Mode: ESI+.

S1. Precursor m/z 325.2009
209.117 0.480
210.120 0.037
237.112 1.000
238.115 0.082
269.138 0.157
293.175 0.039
Ion C18H29O5+, likely [M+H]+ of C18H28O5; structure open. (p = 0.82). RT 545 s.
Peak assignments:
  269.138 = C14H21O5+ loss of C4H8
  237.112 = C13H17O4+ loss of C5H12O
  209.117 = C12H17O3+

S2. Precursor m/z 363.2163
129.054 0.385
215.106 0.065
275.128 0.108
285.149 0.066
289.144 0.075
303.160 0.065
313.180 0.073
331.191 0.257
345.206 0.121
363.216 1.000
Ion C21H31O5+, likely [M+H]+ of C21H30O5; structure open. RT 482 s.

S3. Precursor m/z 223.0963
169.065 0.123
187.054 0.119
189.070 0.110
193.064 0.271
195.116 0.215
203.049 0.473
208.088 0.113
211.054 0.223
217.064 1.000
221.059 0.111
Ion formula C12H15O4+; adduct and structure open. A better scan would help confirm this. RT 466 s.

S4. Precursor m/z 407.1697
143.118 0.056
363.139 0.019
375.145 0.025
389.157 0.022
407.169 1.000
Ion formula C21H27O8+; adduct and structure open. A better scan would help confirm this. RT 360 s.

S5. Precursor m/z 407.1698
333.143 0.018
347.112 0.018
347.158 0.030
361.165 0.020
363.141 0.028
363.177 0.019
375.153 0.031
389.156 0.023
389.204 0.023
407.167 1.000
Ion formula C21H27O8+; adduct and structure open. A better scan would help confirm this. RT 339 s.

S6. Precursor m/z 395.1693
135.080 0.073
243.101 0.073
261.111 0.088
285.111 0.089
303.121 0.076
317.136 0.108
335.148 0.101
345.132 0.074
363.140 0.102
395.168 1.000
Ion C20H27O8+, likely [M+H]+ of C20H26O8; structure open. (p = 0.94). RT 377 s.
Peak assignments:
  395.168 = C20H27O8+ precursor
  345.132 = C19H21O6+ loss of CH6O2
  335.148 = C18H23O6+ loss of C2H4O2
  303.121 = C17H19O5+ loss of C3H8O3
  285.111 = C17H17O4+
  261.111 = C15H17O4+
  243.101 = C15H15O3+
  135.080 = C9H11O+

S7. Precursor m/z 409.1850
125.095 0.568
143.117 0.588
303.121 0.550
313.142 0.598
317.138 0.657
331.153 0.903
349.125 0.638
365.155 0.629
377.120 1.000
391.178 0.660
Ion formula probably C21H29O8+. A better scan would help confirm this. RT 370 s.

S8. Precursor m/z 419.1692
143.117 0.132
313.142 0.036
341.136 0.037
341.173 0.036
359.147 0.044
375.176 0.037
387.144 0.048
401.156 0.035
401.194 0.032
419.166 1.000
Losses from the precursor: C2H4O2 to 359.147. Low-mass fragments fit 143.117 C7H15N2O+. RT 381 s.

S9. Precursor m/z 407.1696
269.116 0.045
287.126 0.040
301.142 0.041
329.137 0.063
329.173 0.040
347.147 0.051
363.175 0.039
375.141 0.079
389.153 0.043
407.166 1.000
Ion C21H27O8+, likely [M+H]+ of C21H26O8; structure open. (p = 0.84). RT 400 s.
Peak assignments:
  407.166 = C21H27O8+ precursor
  347.147 = C19H23O6+ loss of C2H4O2
  329.173 = C20H25O4+ loss of CH2O4
  329.137 = C19H21O5+ loss of C2H6O3
  301.142 = C18H21O4+
  287.126 = C17H19O4+
  269.116 = C17H17O3+

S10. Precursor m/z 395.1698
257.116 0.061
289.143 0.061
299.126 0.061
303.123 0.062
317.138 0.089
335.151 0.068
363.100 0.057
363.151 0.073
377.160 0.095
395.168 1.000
Ion C20H27O8+, likely [M+H]+ of C20H26O8; structure open. (p = 0.93). RT 352 s.
Peak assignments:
  395.168 = C20H27O8+ precursor
  317.138 = C18H21O5+ loss of C2H6O3
  299.126 = C18H19O4+ loss of C2H8O4
  289.143 = C17H21O4+
  257.116 = C16H17O3+

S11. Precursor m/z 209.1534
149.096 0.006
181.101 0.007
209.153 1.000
Ion formula C13H21O2+; adduct and structure open. A better scan would help confirm this. RT 479 s.

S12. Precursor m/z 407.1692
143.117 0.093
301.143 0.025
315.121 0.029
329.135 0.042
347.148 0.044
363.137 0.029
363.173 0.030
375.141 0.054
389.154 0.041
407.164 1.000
Losses from the precursor: CH4O to 375.141, C2H4O2 to 347.148. Low-mass fragments fit 143.117 C7H15N2O+. RT 372 s.

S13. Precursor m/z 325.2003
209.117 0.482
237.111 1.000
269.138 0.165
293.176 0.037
Ion C18H29O5+, likely [M+H]+ of C18H28O5; structure open. (p = 0.83). RT 547 s.
Peak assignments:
  269.138 = C14H21O5+ loss of C4H8
  237.111 = C13H17O4+ loss of C5H12O
  209.117 = C12H17O3+

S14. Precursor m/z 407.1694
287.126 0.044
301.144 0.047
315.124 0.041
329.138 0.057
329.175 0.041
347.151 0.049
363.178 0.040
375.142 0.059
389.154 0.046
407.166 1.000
Ion C21H27O8+, likely [M+H]+ of C21H26O8; structure open. RT 380 s.

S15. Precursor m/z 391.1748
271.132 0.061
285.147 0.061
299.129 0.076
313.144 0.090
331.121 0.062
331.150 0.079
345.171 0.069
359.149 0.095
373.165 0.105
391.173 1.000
Ion C21H27O7+, likely [M+H]+ of C21H26O7; structure open. RT 362 s.

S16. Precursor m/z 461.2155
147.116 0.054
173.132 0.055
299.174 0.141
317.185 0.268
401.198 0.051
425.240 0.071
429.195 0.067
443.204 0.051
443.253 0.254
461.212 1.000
Losses from the precursor: H2O to 443.204. Low-mass fragments fit 173.132 C13H17+, 147.116 C11H15+. RT 463 s.

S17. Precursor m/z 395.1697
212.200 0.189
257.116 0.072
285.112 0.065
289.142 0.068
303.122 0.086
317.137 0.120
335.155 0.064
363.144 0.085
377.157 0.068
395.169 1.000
Ion C20H27O8+, likely [M+H]+ of C20H26O8; structure open. (p = 0.92). RT 373 s.
Peak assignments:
  395.169 = C20H27O8+ precursor
  377.157 = C20H25O7+ loss of H2O
  317.137 = C18H21O5+ loss of C2H6O3
  303.122 = C17H19O5+ loss of C3H8O3
  289.142 = C17H21O4+
  285.112 = C17H17O4+
  257.116 = C16H17O3+

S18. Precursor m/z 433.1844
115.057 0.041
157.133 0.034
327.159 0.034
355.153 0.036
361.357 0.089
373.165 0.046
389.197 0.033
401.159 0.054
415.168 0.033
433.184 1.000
Ion formula probably C23H29O8+. A better scan would help confirm this. RT 421 s.

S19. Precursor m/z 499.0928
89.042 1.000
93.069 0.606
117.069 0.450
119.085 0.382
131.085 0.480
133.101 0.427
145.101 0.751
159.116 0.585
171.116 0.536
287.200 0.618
Low-mass fragments fit 171.116 C13H15+, 159.116 C12H15+, 145.101 C11H13+, 133.101 C10H13+, 131.085 C10H11+, 119.085 C9H11+, 117.069 C9H9+, 93.069 C7H9+. RT 444 s.

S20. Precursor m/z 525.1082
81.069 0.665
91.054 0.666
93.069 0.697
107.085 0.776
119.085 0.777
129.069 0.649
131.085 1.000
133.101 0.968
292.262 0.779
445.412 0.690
Low-mass fragments fit 133.101 C10H13+, 131.085 C10H11+, 129.069 C10H9+, 119.085 C9H11+, 107.085 C8H11+, 93.069 C7H9+, 91.054 C7H7+, 81.069 C6H9+. Possible markers: 91.054 (benzyl or tropylium). RT 497 s.

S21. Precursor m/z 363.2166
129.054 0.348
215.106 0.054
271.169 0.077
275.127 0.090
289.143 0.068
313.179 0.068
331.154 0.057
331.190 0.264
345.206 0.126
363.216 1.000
Ion C21H31O5+, likely [M+H]+ of C21H30O5; structure open. (p = 0.79). RT 501 s.
Peak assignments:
  363.216 = C21H31O5+ precursor
  331.190 = C20H27O4+ loss of CH4O
  313.179 = C20H25O3+ loss of CH6O2
  275.127 = C16H19O4+ loss of C5H12O
  271.169 = C18H23O2+ loss of C3H8O3
  215.106 = C14H15O2+
  129.054 = C6H9O3+

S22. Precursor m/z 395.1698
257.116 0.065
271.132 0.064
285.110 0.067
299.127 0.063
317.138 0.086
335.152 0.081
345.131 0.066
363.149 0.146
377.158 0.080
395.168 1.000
Ion C20H27O8+, likely [M+H]+ of C20H26O8; structure open. (p = 0.94). RT 357 s.
Possible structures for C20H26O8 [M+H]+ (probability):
  COC(=O)C(C)C1OC(=O)C=C2C1C(O)C1OC(=O)C3(C)CCC(O)C2(C)C13, p=10%
  not listed, p=90%
Peak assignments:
  395.168 = C20H27O8+ precursor
  377.158 = C20H25O7+ loss of H2O
  317.138 = C18H21O5+ loss of C2H6O3
  299.127 = C18H19O4+ loss of C2H8O4
  271.132 = C17H19O3+
  257.116 = C16H17O3+

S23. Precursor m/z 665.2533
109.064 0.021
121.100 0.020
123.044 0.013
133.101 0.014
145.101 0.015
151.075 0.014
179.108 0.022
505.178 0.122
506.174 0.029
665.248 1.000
Low-mass fragments fit 151.075 C9H11O2+, 133.101 C10H13+, 109.064 C7H9O+. RT 485 s.

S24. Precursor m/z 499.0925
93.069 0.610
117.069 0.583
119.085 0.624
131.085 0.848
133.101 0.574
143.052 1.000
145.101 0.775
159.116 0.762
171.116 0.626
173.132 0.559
Low-mass fragments fit 173.132 C13H17+, 171.116 C13H15+, 159.116 C12H15+, 145.101 C11H13+, 133.101 C10H13+, 131.085 C10H11+, 119.085 C9H11+, 117.069 C9H9+, 93.069 C7H9+. RT 461 s.

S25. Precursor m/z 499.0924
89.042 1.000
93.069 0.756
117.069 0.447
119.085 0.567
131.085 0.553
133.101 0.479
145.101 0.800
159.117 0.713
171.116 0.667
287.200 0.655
Low-mass fragments fit 171.116 C13H15+, 159.117 C12H15+, 145.101 C11H13+, 133.101 C10H13+, 131.085 C10H11+, 119.085 C9H11+, 117.069 C9H9+, 93.069 C7H9+. RT 445 s.

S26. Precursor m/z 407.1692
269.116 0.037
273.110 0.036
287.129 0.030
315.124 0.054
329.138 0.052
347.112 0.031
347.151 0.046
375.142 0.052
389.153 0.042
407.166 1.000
Ion C21H27O8+, likely [M+H]+ of C21H26O8; structure open. RT 381 s.

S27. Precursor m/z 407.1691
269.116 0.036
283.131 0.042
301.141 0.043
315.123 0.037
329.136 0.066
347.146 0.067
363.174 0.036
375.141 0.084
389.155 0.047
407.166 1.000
Ion C21H27O8+, likely [M+H]+ of C21H26O8; structure open. RT 397 s.

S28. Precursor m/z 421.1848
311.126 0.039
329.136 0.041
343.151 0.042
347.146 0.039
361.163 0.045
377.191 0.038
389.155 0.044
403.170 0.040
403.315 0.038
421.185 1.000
Ion C22H29O8+, likely [M+H]+ of C22H28O8; structure open. RT 428 s.

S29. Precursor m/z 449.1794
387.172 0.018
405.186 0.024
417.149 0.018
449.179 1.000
Ion formula probably C23H29O9+. A better scan would help confirm this. RT 370 s.

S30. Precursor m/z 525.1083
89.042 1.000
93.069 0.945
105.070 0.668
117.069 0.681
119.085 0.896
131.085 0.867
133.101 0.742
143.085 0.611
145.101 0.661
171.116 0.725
Low-mass fragments fit 171.116 C13H15+, 145.101 C11H13+, 143.085 C11H11+, 133.101 C10H13+, 131.085 C10H11+, 119.085 C9H11+, 117.069 C9H9+, 105.070 C8H9+, 93.069 C7H9+. RT 496 s.

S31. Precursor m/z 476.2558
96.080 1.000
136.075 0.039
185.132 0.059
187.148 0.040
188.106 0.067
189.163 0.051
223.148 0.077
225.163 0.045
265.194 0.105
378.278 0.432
Losses from the precursor: H3PO4 to 378.278. Low-mass fragments fit 96.080 C6H10N+. Ranked ion formulas (unconfirmed): C26H39NO5P+ (95% of fragment height). RT 505 s.

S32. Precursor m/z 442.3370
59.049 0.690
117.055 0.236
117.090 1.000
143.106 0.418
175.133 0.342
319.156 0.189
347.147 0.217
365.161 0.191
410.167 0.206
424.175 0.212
[M+NH4]+ of C21H44O8; probably PPG (7), CC(O)COC(C)COC(C)COC(C)COC(C)COC(C)COC(C)CO or a near isomer. (p = 0.73). RT 391 s.
Possible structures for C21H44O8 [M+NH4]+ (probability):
  PPG (7), CC(O)COC(C)COC(C)COC(C)COC(C)COC(C)COC(C)CO, p=43%
  not listed, p=57%
Peak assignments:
  175.133 = C9H19O3+
  143.106 = C8H15O2+
  117.090 = C6H13O2+
  117.055 = C5H9O3+
  59.049 = C3H7O+

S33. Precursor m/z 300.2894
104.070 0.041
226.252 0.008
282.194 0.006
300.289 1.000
Ion C18H38NO2+, likely [M+H]+ of C18H37NO2; structure open. (p = 0.80). RT 530 s.
Peak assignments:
  300.289 = C18H38NO2+ precursor
  226.252 = C15H32N+ loss of C3H6O2
  104.070 = C4H10NO2+

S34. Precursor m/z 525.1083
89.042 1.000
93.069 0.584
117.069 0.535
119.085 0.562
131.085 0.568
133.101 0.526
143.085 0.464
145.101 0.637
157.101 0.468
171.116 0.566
Low-mass fragments fit 171.116 C13H15+, 157.101 C12H13+, 145.101 C11H13+, 143.085 C11H11+, 133.101 C10H13+, 131.085 C10H11+, 119.085 C9H11+, 117.069 C9H9+, 93.069 C7H9+. RT 477 s.

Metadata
Source given for the study: environmental samples
Acquired on: LTQ Orbitrap Elite
Study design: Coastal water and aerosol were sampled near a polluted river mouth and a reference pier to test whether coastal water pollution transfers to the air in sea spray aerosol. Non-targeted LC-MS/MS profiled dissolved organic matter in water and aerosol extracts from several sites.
Setting: surf zone
Site: Border Field
Material: seawater or river water
Latitude and longitude as deposited: 32.54 N, 117.13 W
Extract: PPL solid-phase extraction
Method: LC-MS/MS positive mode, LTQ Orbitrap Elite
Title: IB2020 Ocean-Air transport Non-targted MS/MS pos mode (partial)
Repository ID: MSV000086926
